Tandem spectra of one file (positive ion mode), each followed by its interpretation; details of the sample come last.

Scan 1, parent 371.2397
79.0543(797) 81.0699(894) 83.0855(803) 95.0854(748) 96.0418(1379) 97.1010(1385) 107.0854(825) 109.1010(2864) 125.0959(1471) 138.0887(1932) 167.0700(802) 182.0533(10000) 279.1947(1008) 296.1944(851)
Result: Low-mass fragments fit 109.1010 C8H13+, 107.0854 C8H11+, 97.1010 C7H13+, 95.0854 C7H11+, 83.0855 C6H11+, 81.0699 C6H9+, 79.0543 C6H7+. It comes off at 4.4 min.

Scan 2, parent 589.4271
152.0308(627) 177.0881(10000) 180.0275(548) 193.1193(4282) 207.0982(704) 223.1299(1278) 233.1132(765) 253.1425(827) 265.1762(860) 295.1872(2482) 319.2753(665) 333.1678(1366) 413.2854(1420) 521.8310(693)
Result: Unassigned. It comes off at 8.2 min.

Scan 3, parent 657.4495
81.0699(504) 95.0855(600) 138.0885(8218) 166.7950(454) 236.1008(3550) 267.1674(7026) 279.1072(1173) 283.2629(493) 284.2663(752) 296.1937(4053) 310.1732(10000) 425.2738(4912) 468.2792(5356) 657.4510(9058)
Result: Low-mass fragments fit 95.0855 C7H11+, 81.0699 C6H9+. It comes off at 7.2 min.

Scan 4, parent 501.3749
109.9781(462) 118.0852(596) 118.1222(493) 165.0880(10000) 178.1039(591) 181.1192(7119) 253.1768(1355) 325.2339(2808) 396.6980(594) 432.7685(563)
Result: No annotation. It comes off at 7.4 min.

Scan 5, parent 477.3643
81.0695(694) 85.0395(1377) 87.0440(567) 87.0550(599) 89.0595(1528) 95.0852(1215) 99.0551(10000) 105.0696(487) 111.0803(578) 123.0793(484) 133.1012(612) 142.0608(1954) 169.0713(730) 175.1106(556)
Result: Low-mass fragments fit 142.0608 C5H8N3O2+, 133.1012 C10H13+, 111.0803 C7H11O+, 99.0551 C4H7N2O+, 95.0852 C7H11+, 89.0595 C4H9O2+, 87.0550 C3H7N2O+, 87.0440 C4H7O2+, 85.0395 C3H5N2O+, 81.0695 C6H9+. Candidate ion formulas, none certain: C23H49N4O6+ (score 0.08, explains 86%). It comes off at 6.8 min.

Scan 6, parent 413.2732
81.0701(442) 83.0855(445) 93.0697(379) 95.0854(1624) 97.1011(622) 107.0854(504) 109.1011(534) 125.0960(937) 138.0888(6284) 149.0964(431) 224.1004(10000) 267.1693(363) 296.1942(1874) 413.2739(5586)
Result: Low-mass fragments fit 109.1011 C8H13+, 107.0854 C8H11+, 97.1011 C7H13+, 95.0854 C7H11+. It comes off at 5.4 min.

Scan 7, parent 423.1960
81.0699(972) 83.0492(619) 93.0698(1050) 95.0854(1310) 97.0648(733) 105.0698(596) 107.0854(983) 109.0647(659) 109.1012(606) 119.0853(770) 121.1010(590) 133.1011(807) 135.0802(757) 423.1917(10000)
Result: Low-mass fragments fit 133.1011 C10H13+, 121.1010 C9H13+, 119.0853 C9H11+, 109.1012 C8H13+, 109.0647 C7H9O+, 107.0854 C8H11+, 105.0698 C8H9+, 97.0648 C6H9O+, 95.0854 C7H11+, 93.0698 C7H9+, 83.0492 C5H7O+, 81.0699 C6H9+. Candidate ion formulas, none certain: C17H31N2O10+ (score 0.43, explains 100%). It comes off at 5.1 min.

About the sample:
Species named by the depositors: Homo sapiens
Instrument: Q Exactive
Study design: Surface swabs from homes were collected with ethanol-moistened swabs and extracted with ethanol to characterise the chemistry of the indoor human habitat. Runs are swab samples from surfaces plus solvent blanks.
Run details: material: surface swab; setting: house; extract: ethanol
Title: Homechem LCMS data
